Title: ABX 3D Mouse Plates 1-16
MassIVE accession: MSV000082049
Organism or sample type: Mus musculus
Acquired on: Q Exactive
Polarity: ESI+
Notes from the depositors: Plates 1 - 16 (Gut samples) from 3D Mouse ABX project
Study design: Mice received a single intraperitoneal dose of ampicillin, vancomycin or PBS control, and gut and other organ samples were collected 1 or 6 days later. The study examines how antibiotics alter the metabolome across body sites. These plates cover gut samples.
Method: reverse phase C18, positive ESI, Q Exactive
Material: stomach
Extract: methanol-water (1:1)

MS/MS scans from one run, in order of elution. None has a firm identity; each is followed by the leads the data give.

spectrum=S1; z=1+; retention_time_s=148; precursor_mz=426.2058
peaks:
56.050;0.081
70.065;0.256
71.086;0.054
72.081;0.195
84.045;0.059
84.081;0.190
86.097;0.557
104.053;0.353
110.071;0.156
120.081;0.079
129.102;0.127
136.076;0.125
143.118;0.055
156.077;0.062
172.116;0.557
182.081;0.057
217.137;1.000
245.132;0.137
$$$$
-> Tentatively Met-Leu-Tyr, CSCCC(N)C(=O)NC(CC(C)C)C(=O)NC(Cc1ccc(O)cc1)C(=O)O or a related isomer (C20H31N3O5S, [M+H]+). Confidence 0.51.
Peaks: 56.050 = C3H6N+ | 70.065 = C4H8N+ | 71.086 = C5H11+ | 72.081 = C4H10N+ | 84.045 = C4H6NO+ | 84.081 = C5H10N+ | 86.097 = C5H12N+ | 104.053 = C4H10NS+ | 110.071 = C5H8N3+ | 120.081 = C8H10N+ | 129.102 = C6H13N2O+ | 136.076 = C8H10NO+ | 143.118 = C7H15N2O+ | 156.077 = C6H10N3O2+ | 172.116 = C9H18NS+ | 182.081 = C9H12NO3+ | 217.137 = C10H21N2OS+

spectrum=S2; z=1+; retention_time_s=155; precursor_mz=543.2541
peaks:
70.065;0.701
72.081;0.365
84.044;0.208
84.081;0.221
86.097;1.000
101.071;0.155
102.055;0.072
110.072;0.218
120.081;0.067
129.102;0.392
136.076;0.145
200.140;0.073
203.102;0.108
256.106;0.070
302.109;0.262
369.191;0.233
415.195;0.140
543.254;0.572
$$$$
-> By mass alone: 136.076 C8H10NO+, 129.102 C6H13N2O+, 120.081 C8H10N+, 110.072 C5H8N3+, 102.055 C4H8NO2+, 101.071 C4H9N2O+, 86.097 C5H12N+, 84.081 C5H10N+, 84.044 C4H6NO+, 72.081 C4H10N+, 70.065 C4H8N+. Commonly read as 110.072 (histidine immonium), 86.097 (leucine or isoleucine immonium), 84.081 (lysine or pipecolate immonium), though other structures fit. Tentative formulas, best first: C25H39N2O11+ (score 0.38, explains 92%).

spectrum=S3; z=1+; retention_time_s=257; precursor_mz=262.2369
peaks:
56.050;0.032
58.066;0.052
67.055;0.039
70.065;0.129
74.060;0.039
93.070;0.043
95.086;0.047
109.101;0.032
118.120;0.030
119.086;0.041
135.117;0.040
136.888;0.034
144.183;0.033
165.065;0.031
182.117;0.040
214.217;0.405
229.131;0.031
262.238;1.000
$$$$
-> Ion formula probably C14H32NO3+. Confidence 0.76.
Chance of each structure for C14H28O3 [M+NH4]+: 0.10 14-hydroxytetradecanoate, O=C(O)CCCCCCCCCCCCCO | 0.09 8-hydroxytetradecanoic acid, CCCCCCC(O)CCCCCCC(=O)O | 0.04 CCCCCCCCC(O)CCCCC(=O)O | 0.03 9-hydroxymyristic acid, CCCCCC(O)CCCCCCCC(=O)O | 0.74 something else
Peaks: 56.050 = C3H6N+ | 58.066 = C3H8N+ | 67.055 = C5H7+ | 70.065 = C4H8N+ | 74.060 = C3H8NO+ | 93.070 = C7H9+ | 95.086 = C7H11+ | 109.101 = C8H13+ | 119.086 = C9H11+ | 135.117 = C10H15+ | 214.217 = C13H28NO+ (CH4O2 lost) | 262.238 = C14H32NO3+ precursor

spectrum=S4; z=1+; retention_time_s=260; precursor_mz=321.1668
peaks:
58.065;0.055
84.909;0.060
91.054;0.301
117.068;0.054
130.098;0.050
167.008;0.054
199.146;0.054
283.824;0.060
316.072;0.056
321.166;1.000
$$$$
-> By mass alone: 91.054 C7H7+, 58.065 C3H8N+. Commonly read as 91.054 (benzyl or tropylium), though other structures fit.

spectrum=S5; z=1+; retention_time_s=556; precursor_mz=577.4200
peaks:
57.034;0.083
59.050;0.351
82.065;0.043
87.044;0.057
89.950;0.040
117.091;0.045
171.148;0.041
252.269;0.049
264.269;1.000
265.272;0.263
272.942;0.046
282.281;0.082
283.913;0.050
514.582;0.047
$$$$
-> By mass alone: 87.044 C4H7O2+, 59.050 C3H7O+, 57.034 C3H5O+. Tentative formulas, best first: C33H57N2O6+ (score 0.31, explains 60%).
